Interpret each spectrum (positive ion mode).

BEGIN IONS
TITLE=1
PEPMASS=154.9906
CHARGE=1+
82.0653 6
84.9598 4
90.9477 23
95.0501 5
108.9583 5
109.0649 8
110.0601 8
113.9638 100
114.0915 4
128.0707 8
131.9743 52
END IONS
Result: Probably not a sample metabolite as such: iron adduct ion, FeC4H7N2O+. Retention 1.0 min.

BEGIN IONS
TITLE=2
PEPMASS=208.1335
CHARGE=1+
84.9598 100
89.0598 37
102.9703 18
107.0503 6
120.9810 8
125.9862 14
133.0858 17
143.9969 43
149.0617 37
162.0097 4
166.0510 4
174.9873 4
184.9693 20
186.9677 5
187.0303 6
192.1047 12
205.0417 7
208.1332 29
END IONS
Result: Tentative composition C12H18NO2+. Some main peaks are unassigned, so the spectrum may be mixed. Retention 1.0 min.

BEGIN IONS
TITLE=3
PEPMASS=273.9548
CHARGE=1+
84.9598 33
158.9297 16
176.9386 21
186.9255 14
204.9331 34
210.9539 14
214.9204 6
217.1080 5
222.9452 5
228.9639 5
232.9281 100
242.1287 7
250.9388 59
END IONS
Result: Reads as inorganic or metal-containing ion. Retention 1.0 min.

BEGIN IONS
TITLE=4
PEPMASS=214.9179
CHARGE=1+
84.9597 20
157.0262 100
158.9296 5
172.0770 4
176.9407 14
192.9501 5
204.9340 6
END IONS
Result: Reads as inorganic or metal-containing ion. Retention 1.0 min.

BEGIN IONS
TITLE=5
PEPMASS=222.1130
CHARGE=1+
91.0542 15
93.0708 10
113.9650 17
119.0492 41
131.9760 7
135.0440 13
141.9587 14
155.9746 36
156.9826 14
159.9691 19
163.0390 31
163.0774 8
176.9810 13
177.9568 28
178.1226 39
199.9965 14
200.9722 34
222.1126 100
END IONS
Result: Ion formula C12H16NO3+; adduct and structure open. Retention 1.0 min.

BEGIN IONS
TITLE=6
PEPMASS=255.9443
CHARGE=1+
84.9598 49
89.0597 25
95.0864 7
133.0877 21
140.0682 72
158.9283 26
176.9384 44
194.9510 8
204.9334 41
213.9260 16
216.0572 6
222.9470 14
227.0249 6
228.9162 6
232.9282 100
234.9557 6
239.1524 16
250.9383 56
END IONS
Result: Reads as inorganic or metal-containing ion. Retention 1.0 min.

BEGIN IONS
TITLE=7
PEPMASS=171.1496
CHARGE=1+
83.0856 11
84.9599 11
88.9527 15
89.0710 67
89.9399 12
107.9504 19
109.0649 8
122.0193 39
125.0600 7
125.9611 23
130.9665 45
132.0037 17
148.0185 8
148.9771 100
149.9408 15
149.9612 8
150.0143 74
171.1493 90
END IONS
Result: Tentative composition C9H19N2O+. A better scan would help confirm this. Some main peaks are unassigned, so the spectrum may be mixed. Retention 1.0 min.

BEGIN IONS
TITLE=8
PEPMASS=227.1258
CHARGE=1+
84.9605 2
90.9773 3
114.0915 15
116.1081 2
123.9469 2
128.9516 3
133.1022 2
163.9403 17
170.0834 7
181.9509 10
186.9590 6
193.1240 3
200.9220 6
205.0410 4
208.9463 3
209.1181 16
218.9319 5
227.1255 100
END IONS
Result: Tentative composition C10H20NaO4+. A better scan would help confirm this. Retention 1.0 min.

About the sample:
Sample origin: Zea mays with Bacillus subtilis
Mass spectrometer: Q-Exactive
Preparation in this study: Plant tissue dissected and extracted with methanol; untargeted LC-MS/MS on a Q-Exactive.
Treatment: Bacillus subtilis inoculation
Extract: methanol
Material: corn plant tissue
Dataset: Corn-Bacillus Interaction V
Keywords: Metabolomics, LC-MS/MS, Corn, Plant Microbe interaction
